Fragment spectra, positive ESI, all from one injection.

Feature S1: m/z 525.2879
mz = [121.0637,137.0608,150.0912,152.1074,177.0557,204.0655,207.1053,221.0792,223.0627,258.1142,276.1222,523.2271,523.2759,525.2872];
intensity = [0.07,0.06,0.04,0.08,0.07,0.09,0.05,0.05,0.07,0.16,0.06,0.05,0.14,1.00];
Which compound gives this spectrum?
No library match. Formula: undetermined. Low-mass fragments fit 150.0912 C9H12NO+. It comes off at 2.3 min.

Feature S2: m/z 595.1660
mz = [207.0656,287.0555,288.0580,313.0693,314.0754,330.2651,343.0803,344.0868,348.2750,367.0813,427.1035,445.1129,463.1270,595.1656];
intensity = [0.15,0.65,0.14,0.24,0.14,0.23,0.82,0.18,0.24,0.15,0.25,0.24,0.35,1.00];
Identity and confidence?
Composition C27H31O15+; not identified further. This scan alone may not settle the call. It comes off at 2.5 min.

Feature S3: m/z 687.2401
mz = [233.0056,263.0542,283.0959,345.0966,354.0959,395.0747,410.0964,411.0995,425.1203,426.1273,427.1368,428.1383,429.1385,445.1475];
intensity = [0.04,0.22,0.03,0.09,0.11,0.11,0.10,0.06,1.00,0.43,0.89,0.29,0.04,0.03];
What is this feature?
Tentative composition C36H40NaO12+. It comes off at 5.1 min.
Peaks:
m/z 395.0747 C21H15O8+
m/z 345.0966 C18H17O7+
m/z 263.0542 C13H11O6+

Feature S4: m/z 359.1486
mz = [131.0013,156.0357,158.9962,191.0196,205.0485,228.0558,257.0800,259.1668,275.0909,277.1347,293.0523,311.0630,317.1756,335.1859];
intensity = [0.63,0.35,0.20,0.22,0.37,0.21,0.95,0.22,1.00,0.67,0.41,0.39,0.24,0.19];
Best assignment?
Ion C20H23O6+, likely [M+H]+ of C20H22O6; structure open. It comes off at 6.3 min.

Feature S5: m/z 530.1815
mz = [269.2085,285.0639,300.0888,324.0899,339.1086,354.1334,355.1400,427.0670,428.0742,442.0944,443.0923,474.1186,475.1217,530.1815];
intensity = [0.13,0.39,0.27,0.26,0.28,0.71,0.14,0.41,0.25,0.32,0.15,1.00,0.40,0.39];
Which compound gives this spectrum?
[M+H]+ of C30H27NO8; a weak lead is COc1cc2oc(=O)ccc2cc1C(C=C(C)C)c1c(OC)cc2[nH]c3c(OC)c(O)ccc3c(=O)c2c1O or something close to it. Class: Quinolines and derivatives. It comes off at 6.7 min.
Peaks:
m/z 530.1815 precursor
m/z 474.1186 C26H20NO8+
m/z 428.0742 C24H14NO7+
m/z 427.0670 C24H13NO7+•
m/z 355.1400 C20H21NO5+•
m/z 354.1334 C20H20NO5+
m/z 339.1086 C19H17NO5+•

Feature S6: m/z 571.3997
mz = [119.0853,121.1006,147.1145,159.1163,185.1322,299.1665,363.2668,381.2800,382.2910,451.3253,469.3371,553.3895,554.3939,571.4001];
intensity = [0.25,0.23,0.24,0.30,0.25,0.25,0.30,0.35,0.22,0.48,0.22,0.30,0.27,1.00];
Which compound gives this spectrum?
Tentative composition C35H55O6+. It comes off at 7.2 min.

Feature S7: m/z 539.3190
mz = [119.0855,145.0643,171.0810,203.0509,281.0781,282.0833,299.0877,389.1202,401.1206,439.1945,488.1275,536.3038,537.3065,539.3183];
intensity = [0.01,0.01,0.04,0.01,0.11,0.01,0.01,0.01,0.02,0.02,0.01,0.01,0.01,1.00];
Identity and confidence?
Tentative composition C27H48NaO9+. It comes off at 7.3 min.
Peaks:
m/z 539.3183 precursor
m/z 439.1945 C20H32NaO9+
m/z 203.0509 C6H12NaO6+
m/z 145.0643 C10H9O+
m/z 119.0855 C9H11+

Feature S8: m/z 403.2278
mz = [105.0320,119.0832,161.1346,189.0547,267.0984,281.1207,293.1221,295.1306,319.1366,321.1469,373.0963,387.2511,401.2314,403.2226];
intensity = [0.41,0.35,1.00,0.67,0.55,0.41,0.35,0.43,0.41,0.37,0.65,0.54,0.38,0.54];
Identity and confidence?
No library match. Formula: undetermined. It comes off at 7.4 min.

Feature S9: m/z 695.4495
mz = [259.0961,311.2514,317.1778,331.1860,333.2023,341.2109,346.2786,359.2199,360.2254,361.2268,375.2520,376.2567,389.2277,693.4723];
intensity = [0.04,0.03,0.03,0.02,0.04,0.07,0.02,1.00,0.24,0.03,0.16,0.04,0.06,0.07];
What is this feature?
Tentative composition C40H64NaO8+. It comes off at 8.2 min.
Peaks:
m/z 389.2277 C21H34NaO5+
m/z 375.2520 C23H35O4+
m/z 359.2199 C22H31O4+
m/z 341.2109 C22H29O3+
m/z 259.0961 C15H15O4+

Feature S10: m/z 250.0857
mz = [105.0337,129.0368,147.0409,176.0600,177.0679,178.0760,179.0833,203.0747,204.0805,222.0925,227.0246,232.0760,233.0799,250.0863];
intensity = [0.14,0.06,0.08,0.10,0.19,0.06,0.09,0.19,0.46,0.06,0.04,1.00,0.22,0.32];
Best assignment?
Tentative composition C16H12NO2+. This spectrum alone may not be enough to confirm it. It comes off at 9.5 min.
Peaks:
m/z 250.0863 precursor
m/z 232.0760 C16H10NO+
m/z 204.0805 C15H10N+
m/z 105.0337 C7H5O+

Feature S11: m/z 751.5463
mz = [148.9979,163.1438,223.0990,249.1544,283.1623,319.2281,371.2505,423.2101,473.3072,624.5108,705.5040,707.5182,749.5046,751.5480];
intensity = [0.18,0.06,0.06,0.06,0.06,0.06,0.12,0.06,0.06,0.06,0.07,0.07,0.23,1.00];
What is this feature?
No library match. Formula: undetermined. Precursor loses C2H6O to 705.5040. Low-mass fragments fit 163.1438 C7H19N2O2+. It comes off at 13.6 min.

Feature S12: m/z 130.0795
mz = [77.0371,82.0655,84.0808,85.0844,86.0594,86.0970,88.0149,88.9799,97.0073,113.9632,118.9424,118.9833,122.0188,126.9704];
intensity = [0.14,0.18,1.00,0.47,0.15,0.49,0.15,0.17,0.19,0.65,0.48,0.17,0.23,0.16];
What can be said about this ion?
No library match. Formula: undetermined. It comes off at 15.0 min.

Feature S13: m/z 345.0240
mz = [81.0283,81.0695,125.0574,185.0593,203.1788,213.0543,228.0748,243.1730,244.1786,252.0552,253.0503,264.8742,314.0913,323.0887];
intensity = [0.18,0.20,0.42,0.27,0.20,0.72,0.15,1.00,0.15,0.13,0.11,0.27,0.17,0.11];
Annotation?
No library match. Formula: undetermined. Low-mass fragments fit 81.0695 C6H9+. It comes off at 15.0 min.

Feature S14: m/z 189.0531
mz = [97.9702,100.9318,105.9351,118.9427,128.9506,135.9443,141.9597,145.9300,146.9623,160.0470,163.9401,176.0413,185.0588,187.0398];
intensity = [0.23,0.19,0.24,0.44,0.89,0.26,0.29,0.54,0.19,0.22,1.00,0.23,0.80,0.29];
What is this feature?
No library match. Formula: undetermined. It comes off at 15.0 min.

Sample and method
Sample origin: Citrus sinensis
Instrument: maXis 4G
Preparation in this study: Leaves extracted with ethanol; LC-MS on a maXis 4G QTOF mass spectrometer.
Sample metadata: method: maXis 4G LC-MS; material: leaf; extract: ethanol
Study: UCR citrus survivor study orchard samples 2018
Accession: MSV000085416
